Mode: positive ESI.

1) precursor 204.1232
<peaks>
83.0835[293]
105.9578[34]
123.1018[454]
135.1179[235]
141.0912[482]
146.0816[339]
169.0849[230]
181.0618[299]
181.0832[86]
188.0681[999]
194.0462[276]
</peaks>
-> Neutral losses: H2O + NH3 to 169.0849. By mass alone: 135.1179 C10H15+. No formula scored well. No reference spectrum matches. Eluted at 111 s.

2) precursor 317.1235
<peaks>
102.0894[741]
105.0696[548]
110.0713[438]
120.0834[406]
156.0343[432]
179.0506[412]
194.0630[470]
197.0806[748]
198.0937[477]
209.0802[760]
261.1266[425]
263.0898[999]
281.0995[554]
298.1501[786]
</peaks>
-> Ion formula probably C14H21O8+. Much of the strong signal is not assigned to this ion. Eluted at 134 s.

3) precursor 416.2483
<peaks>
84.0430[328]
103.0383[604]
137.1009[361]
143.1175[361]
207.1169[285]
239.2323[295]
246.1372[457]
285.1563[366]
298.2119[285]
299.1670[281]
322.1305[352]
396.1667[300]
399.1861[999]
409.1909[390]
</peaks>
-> By mass alone: 103.0383 C4H7O3+. No formula scored well. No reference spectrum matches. Eluted at 148 s.

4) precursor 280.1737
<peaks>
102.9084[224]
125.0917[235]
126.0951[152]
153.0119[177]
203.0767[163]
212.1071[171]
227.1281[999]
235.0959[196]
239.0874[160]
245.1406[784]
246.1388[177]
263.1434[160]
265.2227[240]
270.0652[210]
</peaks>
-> Ion formula probably C12H26NO6+. This scan alone may not settle the call. Much of the strong signal is not assigned to this ion. Eluted at 180 s.

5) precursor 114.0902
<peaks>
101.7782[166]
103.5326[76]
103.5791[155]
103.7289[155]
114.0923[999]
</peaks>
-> Ion formula probably C6H12NO+. This scan alone may not settle the call. Eluted at 265 s.

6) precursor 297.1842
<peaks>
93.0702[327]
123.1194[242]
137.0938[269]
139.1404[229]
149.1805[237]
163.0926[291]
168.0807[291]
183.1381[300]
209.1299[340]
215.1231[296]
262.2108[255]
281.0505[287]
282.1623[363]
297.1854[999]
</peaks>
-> By mass alone: 93.0702 C7H9+. No formula scored well. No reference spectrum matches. Eluted at 266 s.

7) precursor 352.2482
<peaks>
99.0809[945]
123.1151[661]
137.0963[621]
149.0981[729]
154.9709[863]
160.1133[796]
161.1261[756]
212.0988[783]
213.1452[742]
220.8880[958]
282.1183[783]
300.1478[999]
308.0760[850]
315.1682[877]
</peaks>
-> Ion formula probably C20H34NO4+. Much of the strong signal is not assigned to this ion. Eluted at 314 s.

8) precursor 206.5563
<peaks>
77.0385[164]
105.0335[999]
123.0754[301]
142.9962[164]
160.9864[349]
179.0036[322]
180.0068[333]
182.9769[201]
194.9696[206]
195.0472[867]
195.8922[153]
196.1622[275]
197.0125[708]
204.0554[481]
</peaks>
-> No formula scored well. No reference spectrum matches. Eluted at 335 s.

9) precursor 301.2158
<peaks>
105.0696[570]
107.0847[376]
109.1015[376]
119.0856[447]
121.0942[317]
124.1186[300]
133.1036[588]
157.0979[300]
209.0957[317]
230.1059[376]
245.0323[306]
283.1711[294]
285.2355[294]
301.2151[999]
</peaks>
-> Ion formula probably C20H29O2+. Much of the strong signal is not assigned to this ion. Eluted at 365 s.

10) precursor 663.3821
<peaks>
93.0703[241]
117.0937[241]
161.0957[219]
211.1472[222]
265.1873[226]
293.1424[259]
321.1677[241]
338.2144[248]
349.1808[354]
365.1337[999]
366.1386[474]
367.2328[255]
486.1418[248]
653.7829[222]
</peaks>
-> By mass alone: 93.0703 C7H9+. No formula scored well. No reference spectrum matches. Eluted at 384 s.

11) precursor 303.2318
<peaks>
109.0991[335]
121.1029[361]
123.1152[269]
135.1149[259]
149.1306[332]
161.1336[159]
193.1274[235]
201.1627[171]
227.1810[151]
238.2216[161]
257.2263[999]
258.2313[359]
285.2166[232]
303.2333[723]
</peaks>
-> Ion formula C20H31O2+; adduct and structure open. Much of the strong signal is not assigned to this ion. Eluted at 433 s.

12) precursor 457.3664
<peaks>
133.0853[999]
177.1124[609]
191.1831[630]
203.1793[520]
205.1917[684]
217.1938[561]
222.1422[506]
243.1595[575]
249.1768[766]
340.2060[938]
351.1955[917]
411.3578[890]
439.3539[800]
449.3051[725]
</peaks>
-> Ion formula probably C30H49O3+. Much of the strong signal is not assigned to this ion. Eluted at 441 s.

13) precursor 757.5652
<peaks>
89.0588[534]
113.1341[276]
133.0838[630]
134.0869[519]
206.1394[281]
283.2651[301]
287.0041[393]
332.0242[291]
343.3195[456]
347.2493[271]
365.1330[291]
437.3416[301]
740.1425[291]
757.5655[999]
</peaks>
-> Ion formula probably C39H81O13+. Another ion of the same compound would help confirm this. Much of the strong signal is not assigned to this ion. Eluted at 467 s.

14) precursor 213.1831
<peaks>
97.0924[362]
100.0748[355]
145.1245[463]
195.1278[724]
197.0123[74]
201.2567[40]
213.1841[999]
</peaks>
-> Ion formula probably C13H25O2+. This scan alone may not settle the call. Much of the strong signal is not assigned to this ion. Eluted at 505 s.

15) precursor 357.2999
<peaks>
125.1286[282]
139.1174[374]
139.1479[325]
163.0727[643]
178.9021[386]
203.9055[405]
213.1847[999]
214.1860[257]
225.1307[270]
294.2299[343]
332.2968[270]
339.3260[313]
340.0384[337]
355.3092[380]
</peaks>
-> Ion formula probably C21H41O4+. Much of the strong signal is not assigned to this ion. Eluted at 506 s.

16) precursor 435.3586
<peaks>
98.9841[999] = H4O4P+
99.9914[66]
113.1314[78] = C8H17+
125.0329[82]
141.1633[87] = C10H21+
149.0181[119]
195.1197[68]
211.1088[130] = C8H20O4P+
213.1106[73]
223.1126[68]
294.7959[63]
320.8625[155]
323.2364[76] = C16H36O4P+ loss of C8H16
433.1948[67]
</peaks>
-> [M+H]+ of C24H51O4P; best candidate, uncertain: Tris(2-ethylhexyl)phosphate, CCCCC(CC)COP(=O)(OCC(CC)CCCC)OCC(CC)CCCC. Class: Organic phosphoric acids and derivatives. Eluted at 559 s.
Possible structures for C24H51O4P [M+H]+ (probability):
  Tris(2-ethylhexyl)phosphate, CCCCC(CC)COP(=O)(OCC(CC)CCCC)OCC(CC)CCCC: 56%
  trioctyl phosphate, CCCCCCCCOP(=O)(OCCCCCCCC)OCCCCCCCC: 7%
  other: 37%

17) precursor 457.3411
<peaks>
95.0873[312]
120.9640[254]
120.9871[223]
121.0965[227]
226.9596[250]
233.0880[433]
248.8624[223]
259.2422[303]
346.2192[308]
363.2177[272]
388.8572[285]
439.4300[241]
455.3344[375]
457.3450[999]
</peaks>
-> Ion formula probably C24H51NaO4P+. Much of the strong signal is not assigned to this ion. Eluted at 559 s.

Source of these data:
Sample origin: Homo sapiens
Instrument: maXis
Run details: clinical group: healthy; method: C18 positive ESI, maXis Q-TOF; treatment: personal products resumed; material: skin swab, Foot; time: week 8
Title: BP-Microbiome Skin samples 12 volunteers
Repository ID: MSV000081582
